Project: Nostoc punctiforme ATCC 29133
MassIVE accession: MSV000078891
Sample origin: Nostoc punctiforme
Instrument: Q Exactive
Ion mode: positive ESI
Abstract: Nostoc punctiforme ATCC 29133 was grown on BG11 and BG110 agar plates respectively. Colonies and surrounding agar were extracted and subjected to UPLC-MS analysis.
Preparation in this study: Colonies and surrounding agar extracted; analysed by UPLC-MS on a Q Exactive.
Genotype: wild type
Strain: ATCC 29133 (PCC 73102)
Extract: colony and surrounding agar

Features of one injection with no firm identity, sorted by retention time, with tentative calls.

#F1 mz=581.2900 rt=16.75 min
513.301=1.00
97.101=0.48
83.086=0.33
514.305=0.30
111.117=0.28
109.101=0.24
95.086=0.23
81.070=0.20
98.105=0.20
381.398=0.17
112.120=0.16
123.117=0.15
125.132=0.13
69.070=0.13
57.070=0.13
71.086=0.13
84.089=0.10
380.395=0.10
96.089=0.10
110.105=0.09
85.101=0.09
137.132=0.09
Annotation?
Low-mass fragments fit 137.132 C10H17+, 125.132 C9H17+, 123.117 C9H15+, 111.117 C8H15+, 109.101 C8H13+, 97.101 C7H13+, 95.086 C7H11+, 85.101 C6H13+, 83.086 C6H11+, 81.070 C6H9+, 71.086 C5H11+, 69.070 C5H9+, 57.070 C4H9+. No formula scored well. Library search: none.

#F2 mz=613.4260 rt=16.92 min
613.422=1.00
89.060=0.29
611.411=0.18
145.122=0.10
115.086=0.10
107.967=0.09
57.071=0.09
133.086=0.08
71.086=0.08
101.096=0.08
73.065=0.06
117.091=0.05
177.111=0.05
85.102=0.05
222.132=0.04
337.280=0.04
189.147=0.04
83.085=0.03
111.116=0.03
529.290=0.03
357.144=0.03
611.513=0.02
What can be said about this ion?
Low-mass fragments fit 115.086 C5H11N2O+, 101.096 C6H13O+, 89.060 C4H9O2+, 85.102 C6H13+, 83.085 C6H11+, 73.065 C4H9O+, 71.086 C5H11+, 57.071 C4H9+. No formula scored well. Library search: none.

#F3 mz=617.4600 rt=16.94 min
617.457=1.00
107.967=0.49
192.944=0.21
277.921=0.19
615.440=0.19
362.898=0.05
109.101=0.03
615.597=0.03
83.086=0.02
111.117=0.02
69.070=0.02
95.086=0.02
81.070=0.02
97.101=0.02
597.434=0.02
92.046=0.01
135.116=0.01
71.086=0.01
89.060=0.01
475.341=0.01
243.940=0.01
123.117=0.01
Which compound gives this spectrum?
Low-mass fragments fit 109.101 C8H13+, 83.086 C6H11+. No formula scored well. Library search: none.

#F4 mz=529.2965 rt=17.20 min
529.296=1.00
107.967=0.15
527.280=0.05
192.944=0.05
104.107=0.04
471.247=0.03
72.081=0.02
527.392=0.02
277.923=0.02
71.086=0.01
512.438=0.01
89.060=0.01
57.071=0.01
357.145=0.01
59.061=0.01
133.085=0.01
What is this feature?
Low-mass fragments fit 104.107 C5H14NO+, 89.060 C4H9O2+, 72.081 C4H10N+, 71.086 C5H11+, 59.061 C2H7N2+, 57.071 C4H9+. No formula scored well. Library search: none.

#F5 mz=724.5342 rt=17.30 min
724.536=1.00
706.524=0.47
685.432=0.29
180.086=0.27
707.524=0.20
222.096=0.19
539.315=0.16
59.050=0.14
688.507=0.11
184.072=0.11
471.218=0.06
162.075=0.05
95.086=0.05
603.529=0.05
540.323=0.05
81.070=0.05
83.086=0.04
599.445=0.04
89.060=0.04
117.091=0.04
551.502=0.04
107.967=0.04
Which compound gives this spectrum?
Low-mass fragments fit 95.086 C7H11+, 89.060 C4H9O2+, 83.086 C6H11+, 81.070 C6H9+, 59.050 C3H7O+. No formula scored well. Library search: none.

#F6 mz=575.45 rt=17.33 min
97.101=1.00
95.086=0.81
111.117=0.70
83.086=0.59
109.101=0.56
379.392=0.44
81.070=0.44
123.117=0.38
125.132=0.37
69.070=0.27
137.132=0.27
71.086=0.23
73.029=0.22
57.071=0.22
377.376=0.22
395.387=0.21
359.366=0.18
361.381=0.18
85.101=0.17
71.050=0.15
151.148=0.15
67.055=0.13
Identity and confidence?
Low-mass fragments fit 125.132 C9H17+, 123.117 C9H15+, 111.117 C8H15+, 109.101 C8H13+, 97.101 C7H13+, 95.086 C7H11+, 85.101 C6H13+, 83.086 C6H11+, 81.070 C6H9+, 73.029 C3H5O2+, 71.086 C5H11+, 71.050 C4H7O+, 69.070 C5H9+, 67.055 C5H7+, 57.071 C4H9+. No formula scored well. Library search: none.

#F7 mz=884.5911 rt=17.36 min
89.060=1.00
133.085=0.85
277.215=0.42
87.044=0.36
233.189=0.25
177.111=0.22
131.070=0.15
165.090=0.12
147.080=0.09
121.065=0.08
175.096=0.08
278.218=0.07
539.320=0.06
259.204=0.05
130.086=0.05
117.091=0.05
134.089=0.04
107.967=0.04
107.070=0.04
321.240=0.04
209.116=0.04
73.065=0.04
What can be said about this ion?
Low-mass fragments fit 89.060 C4H9O2+, 87.044 C4H7O2+. No formula scored well. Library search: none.

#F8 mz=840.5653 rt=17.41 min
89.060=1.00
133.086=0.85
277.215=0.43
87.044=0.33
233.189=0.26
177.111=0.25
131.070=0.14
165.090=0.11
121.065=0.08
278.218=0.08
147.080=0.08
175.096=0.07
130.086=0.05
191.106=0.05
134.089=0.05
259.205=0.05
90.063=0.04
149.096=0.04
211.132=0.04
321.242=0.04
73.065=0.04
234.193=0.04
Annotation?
Low-mass fragments fit 89.060 C4H9O2+, 87.044 C4H7O2+. No formula scored well. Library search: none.

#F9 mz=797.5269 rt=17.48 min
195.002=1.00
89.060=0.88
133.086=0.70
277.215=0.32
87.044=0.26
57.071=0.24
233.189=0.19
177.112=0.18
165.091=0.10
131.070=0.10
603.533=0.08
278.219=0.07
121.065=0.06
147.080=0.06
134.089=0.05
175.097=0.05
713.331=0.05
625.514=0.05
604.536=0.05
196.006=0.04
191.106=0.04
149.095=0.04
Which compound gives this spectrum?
Low-mass fragments fit 89.060 C4H9O2+, 87.044 C4H7O2+, 57.071 C4H9+. No formula scored well. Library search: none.

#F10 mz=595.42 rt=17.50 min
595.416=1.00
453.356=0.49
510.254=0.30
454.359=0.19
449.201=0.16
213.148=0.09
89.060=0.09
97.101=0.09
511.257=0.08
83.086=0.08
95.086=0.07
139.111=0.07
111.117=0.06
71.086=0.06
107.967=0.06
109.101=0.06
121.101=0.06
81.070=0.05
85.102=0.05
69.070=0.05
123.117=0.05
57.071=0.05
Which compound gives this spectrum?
Low-mass fragments fit 123.117 C9H15+, 121.101 C9H13+, 111.117 C8H15+, 109.101 C8H13+, 97.101 C7H13+, 95.086 C7H11+, 89.060 C4H9O2+, 85.102 C6H13+, 83.086 C6H11+, 81.070 C6H9+, 71.086 C5H11+, 69.070 C5H9+, 57.071 C4H9+. No formula scored well. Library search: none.

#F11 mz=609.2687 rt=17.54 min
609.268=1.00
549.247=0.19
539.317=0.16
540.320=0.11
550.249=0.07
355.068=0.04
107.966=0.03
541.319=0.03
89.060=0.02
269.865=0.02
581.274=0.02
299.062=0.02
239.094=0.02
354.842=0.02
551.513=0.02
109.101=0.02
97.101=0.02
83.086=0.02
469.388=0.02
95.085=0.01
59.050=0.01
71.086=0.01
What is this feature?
Low-mass fragments fit 109.101 C8H13+, 97.101 C7H13+, 95.085 C7H11+, 89.060 C4H9O2+, 83.086 C6H11+, 71.086 C5H11+, 59.050 C3H7O+. No formula scored well. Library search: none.

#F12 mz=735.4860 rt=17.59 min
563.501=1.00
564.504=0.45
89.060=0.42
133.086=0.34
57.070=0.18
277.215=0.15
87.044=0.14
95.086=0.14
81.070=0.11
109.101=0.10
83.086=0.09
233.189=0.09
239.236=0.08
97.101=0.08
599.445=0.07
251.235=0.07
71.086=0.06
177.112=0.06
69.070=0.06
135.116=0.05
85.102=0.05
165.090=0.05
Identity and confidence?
Low-mass fragments fit 109.101 C8H13+, 97.101 C7H13+, 95.086 C7H11+, 89.060 C4H9O2+, 87.044 C4H7O2+, 85.102 C6H13+, 83.086 C6H11+, 81.070 C6H9+, 71.086 C5H11+, 69.070 C5H9+, 57.070 C4H9+. No formula scored well. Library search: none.

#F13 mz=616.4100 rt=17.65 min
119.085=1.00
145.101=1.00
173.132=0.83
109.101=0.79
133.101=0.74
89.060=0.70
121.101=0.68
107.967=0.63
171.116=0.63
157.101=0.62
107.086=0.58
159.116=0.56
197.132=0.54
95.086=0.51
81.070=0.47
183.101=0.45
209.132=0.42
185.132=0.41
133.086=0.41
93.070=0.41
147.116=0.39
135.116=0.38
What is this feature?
Low-mass fragments fit 147.116 C11H15+, 133.101 C10H13+, 121.101 C9H13+, 119.085 C9H11+, 109.101 C8H13+, 107.086 C8H11+, 95.086 C7H11+, 93.070 C7H9+, 89.060 C4H9O2+, 81.070 C6H9+. No formula scored well. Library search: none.

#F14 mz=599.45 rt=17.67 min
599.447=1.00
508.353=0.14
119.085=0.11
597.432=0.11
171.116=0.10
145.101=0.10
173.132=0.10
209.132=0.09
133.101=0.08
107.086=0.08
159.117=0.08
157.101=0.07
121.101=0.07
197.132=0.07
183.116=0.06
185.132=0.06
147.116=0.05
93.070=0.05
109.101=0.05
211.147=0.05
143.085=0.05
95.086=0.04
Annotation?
Low-mass fragments fit 159.117 C12H15+, 157.101 C12H13+, 133.101 C10H13+, 121.101 C9H13+, 119.085 C9H11+, 109.101 C8H13+, 107.086 C8H11+, 95.086 C7H11+, 93.070 C7H9+. No formula scored well. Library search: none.

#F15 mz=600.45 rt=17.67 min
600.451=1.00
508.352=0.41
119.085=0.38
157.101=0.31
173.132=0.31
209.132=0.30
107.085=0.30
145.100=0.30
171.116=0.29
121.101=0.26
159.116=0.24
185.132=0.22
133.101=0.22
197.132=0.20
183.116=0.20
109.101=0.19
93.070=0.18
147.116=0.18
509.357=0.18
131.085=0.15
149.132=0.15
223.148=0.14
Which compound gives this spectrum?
Low-mass fragments fit 149.132 C11H17+, 131.085 C10H11+, 121.101 C9H13+, 119.085 C9H11+, 109.101 C8H13+, 107.085 C8H11+, 93.070 C7H9+. No formula scored well. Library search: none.
